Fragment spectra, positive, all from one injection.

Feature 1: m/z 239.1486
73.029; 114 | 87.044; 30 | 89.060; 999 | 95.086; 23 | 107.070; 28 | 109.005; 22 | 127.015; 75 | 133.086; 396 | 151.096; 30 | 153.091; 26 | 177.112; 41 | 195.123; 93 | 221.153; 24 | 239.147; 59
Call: [M+H]+ of C10H22O6, probably pentaethylene glycol, OCCOCCOCCOCCOCCO. Likely class: Organooxygen compounds. It comes off at 2.9 min.
Structure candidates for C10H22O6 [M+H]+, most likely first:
pentaethylene glycol, OCCOCCOCCOCCOCCO: 0.85
something else: 0.15
Annotated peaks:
239.147 C10H23O6+ precursor
195.123 C8H19O5+ loss of C2H4O
177.112 C8H17O4+ from *CCOCCOCCOCCO
133.086 C6H13O3+ from *CCOCCOCCO
89.060 C4H9O2+ from *CCOCCO
73.029 C3H5O2+

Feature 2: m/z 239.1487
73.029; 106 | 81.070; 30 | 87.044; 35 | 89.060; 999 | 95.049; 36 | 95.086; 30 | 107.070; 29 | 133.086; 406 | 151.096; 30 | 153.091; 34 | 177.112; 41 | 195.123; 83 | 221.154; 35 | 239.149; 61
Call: [M+H]+ of C10H22O6, probably pentaethylene glycol, OCCOCCOCCOCCOCCO. It comes off at 2.7 min.
Structure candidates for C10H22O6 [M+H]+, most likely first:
pentaethylene glycol, OCCOCCOCCOCCOCCO: 0.84
something else: 0.16
Annotated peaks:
239.149 C10H23O6+ precursor
195.123 C8H19O5+ loss of C2H4O
177.112 C8H17O4+ from *CCOCCOCCOCCO
133.086 C6H13O3+ from *CCOCCOCCO
89.060 C4H9O2+ from *CCOCCO
73.029 C3H5O2+

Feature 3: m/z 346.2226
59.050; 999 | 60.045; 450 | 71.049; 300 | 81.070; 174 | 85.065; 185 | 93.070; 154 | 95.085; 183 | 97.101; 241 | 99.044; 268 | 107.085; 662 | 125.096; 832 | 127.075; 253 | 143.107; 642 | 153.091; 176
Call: Tentative composition C17H32NO6+. It comes off at 2.5 min.
Annotated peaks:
153.091 C9H13O2+
143.107 C8H15O2+
127.075 C7H11O2+
125.096 C8H13O+
107.085 C8H11+
99.044 C5H7O2+
97.101 C7H13+
95.085 C7H11+
93.070 C7H9+
85.065 C5H9O+
81.070 C6H9+
71.049 C4H7O+
59.050 C3H7O+

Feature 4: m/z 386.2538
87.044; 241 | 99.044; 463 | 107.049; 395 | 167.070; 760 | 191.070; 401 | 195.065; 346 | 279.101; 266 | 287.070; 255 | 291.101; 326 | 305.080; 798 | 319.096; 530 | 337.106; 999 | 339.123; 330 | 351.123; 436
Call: Tentative composition C20H36NO6+. A better scan would help confirm this. It comes off at 2.8 min.
Annotated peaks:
195.065 C10H11O4+
191.070 C11H11O3+
167.070 C9H11O3+
107.049 C7H7O+
99.044 C5H7O2+
87.044 C4H7O2+

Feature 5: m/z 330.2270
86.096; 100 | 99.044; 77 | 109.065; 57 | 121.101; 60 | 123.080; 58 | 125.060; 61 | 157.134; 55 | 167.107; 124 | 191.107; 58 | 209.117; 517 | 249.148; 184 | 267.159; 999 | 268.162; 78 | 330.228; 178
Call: Likely formula C17H28O5 ([M+NH4]+, ion C17H32NO5+). It comes off at 2.3 min.
Structure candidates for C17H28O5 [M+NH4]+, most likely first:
Arteether, CCOC1OC2OC3(C)CCC4C(C)CCC(C1C)C24OO3: 0.22
something else: 0.78
Annotated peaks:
330.228 C17H32NO5+ precursor
267.159 C15H23O4+ loss of C2H9NO
249.148 C15H21O3+ loss of C2H11NO2
167.107 C10H15O2+
125.060 C7H9O2+
123.080 C8H11O+
121.101 C9H13+
109.065 C7H9O+
99.044 C5H7O2+

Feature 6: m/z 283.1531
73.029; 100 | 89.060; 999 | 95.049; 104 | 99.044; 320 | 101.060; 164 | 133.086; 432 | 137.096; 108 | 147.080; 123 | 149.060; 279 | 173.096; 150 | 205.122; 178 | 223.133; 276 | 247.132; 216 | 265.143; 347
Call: Tentative composition C15H23O5+. A better scan would help confirm this. It comes off at 2.6 min.
Annotated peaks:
265.143 C15H21O4+ loss of H2O
247.132 C15H19O3+ loss of 2 H2O
223.133 C13H19O3+ loss of C2H4O2
205.122 C13H17O2+ loss of C2H6O3
173.096 C12H13O+
149.060 C9H9O2+
147.080 C10H11O+
137.096 C9H13O+
133.086 C6H13O3+
101.060 C5H9O2+
99.044 C5H7O2+
95.049 C6H7O+
89.060 C4H9O2+
73.029 C3H5O2+

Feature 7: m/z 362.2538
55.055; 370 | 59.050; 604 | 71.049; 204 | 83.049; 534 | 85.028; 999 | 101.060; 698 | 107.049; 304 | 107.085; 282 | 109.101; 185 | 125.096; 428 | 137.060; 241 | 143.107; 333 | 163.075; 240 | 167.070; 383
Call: Likely formula C18H32O6 ([M+NH4]+, ion C18H36NO6+). It comes off at 2.8 min.
Annotated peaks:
167.070 C9H11O3+
163.075 C10H11O2+
143.107 C8H15O2+
137.060 C8H9O2+
125.096 C8H13O+
109.101 C8H13+
107.085 C8H11+
107.049 C7H7O+
101.060 C5H9O2+
85.028 C4H5O2+
83.049 C5H7O+
71.049 C4H7O+
59.050 C3H7O+
55.055 C4H7+

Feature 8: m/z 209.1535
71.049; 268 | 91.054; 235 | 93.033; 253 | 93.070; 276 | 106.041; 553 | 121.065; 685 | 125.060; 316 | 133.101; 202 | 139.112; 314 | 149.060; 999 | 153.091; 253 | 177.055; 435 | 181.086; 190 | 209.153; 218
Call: Likely formula C13H20O2 ([M+H]+, ion C13H21O2+). It comes off at 2.8 min.
Structure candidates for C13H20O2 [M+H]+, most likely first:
CC(=O)C=CC12OC1(C)CCCC2(C)C: 0.05
hydroxy-beta-ionone, CC(=O)C=CC1=C(C)CC(O)CC1(C)C: 0.05
something else: 0.90
Annotated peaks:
209.153 C13H21O2+ precursor
153.091 C9H13O2+ loss of C4H8
139.112 C9H15O+ loss of C4H6O
133.101 C10H13+ loss of C3H8O2
125.060 C7H9O2+ loss of C6H12
121.065 C8H9O+ loss of C5H12O
106.041 C7H6O+•
93.070 C7H9+
93.033 C6H5O+
91.054 C7H7+
71.049 C4H7O+

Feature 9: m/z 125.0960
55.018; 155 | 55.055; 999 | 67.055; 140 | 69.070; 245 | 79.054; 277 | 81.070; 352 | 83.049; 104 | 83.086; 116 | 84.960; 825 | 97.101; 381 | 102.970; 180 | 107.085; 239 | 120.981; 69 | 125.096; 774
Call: Likely formula C8H12O ([M+H]+, ion C8H13O+). It comes off at 2.7 min.
Annotated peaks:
125.096 C8H13O+ precursor
107.085 C8H11+ loss of H2O
97.101 C7H13+ loss of CO
83.086 C6H11+ loss of C2H2O
83.049 C5H7O+ loss of C3H6
81.070 C6H9+ loss of C2H4O
79.054 C6H7+ loss of C2H6O
69.070 C5H9+ loss of C3H4O
67.055 C5H7+ loss of C3H6O
55.055 C4H7+ loss of C4H6O
55.018 C3H3O+ loss of C5H10

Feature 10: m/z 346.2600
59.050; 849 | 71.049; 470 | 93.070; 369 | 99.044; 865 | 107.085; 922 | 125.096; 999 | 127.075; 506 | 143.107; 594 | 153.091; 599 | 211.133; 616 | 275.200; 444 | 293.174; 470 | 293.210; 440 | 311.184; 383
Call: Tentative composition C18H36NO5+. It comes off at 2.5 min.
Annotated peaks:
293.210 C18H29O3+ loss of 2 H2O + NH3
275.200 C18H27O2+ loss of H9NO3
153.091 C9H13O2+
143.107 C8H15O2+
127.075 C7H11O2+
125.096 C8H13O+
107.085 C8H11+
99.044 C5H7O2+
93.070 C7H9+
71.049 C4H7O+
59.050 C3H7O+

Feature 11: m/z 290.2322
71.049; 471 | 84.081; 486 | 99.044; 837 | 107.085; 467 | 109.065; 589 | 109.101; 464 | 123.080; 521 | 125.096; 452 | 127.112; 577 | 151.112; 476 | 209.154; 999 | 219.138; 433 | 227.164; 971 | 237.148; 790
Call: Tentative composition C15H32NO4+. It comes off at 2.3 min.
Annotated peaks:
227.164 C13H23O3+ loss of C2H9NO
209.154 C13H21O2+ loss of C2H11NO2
151.112 C10H15O+
127.112 C8H15O+
125.096 C8H13O+
123.080 C8H11O+
109.101 C8H13+
109.065 C7H9O+
107.085 C8H11+
99.044 C5H7O2+
71.049 C4H7O+

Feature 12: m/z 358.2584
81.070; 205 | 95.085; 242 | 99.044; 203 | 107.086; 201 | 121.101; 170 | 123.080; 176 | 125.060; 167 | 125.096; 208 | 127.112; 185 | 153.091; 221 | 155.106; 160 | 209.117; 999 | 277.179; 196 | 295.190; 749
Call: Tentative composition C19H36NO5+. It comes off at 2.8 min.
Annotated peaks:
295.190 C17H27O4+ loss of C2H9NO
277.179 C17H25O3+ loss of C2H11NO2
155.106 C9H15O2+
153.091 C9H13O2+
127.112 C8H15O+
125.096 C8H13O+
125.060 C7H9O2+
123.080 C8H11O+
121.101 C9H13+
107.086 C8H11+
99.044 C5H7O2+
95.085 C7H11+
81.070 C6H9+

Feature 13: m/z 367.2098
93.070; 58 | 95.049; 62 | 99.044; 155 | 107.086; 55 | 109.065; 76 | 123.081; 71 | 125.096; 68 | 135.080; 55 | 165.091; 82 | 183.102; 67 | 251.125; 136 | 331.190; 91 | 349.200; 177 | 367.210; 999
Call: Tentative composition C18H32NaO6+. It comes off at 2.6 min.
Annotated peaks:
367.210 C18H32NaO6+ precursor
349.200 C18H30NaO5+ loss of H2O
251.125 C12H20NaO4+
183.102 C10H15O3+
165.091 C10H13O2+
135.080 C9H11O+
125.096 C8H13O+
123.081 C8H11O+
109.065 C7H9O+
107.086 C8H11+
99.044 C5H7O2+
95.049 C6H7O+
93.070 C7H9+

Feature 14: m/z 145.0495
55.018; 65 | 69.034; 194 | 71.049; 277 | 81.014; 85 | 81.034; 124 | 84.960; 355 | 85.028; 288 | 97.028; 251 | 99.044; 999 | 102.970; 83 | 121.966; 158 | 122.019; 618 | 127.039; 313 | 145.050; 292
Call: Tentative composition C6H9O4+. It comes off at 2.3 min.
Annotated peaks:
145.050 C6H9O4+ precursor
127.039 C6H7O3+ loss of H2O
99.044 C5H7O2+ loss of CH2O2
97.028 C5H5O2+ loss of CH4O2
85.028 C4H5O2+ loss of C2H4O2
81.034 C5H5O+ loss of CH2O2 + H2O
71.049 C4H7O+ loss of C2H2O3
69.034 C4H5O+ loss of C2H4O3
55.018 C3H3O+ loss of C3H6O3

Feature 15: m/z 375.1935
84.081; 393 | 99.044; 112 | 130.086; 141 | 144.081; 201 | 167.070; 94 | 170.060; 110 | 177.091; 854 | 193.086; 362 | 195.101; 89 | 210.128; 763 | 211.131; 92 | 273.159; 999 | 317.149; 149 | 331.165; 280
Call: Tentative composition C20H27N2O5+. It comes off at 2.3 min.
Annotated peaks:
331.165 C18H23N2O4+ loss of C2H4O
317.149 C17H21N2O4+ loss of C3H6O
273.159 C16H21N2O2+
210.128 C15H16N+
195.101 C11H15O3+
193.086 C11H13O3+
177.091 C11H13O2+
170.060 C11H8NO+
167.070 C9H11O3+
144.081 C10H10N+
130.086 C6H12NO2+
99.044 C5H7O2+
84.081 C5H10N+

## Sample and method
Source given for the study: environmental samples
MS platform: Q Exactive
Preparation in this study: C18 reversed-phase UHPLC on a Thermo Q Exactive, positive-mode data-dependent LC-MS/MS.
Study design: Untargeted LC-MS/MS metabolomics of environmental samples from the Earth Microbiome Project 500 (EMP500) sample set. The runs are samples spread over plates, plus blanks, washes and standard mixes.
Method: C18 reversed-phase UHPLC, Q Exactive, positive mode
Dataset: EMP 500 Metabolomics
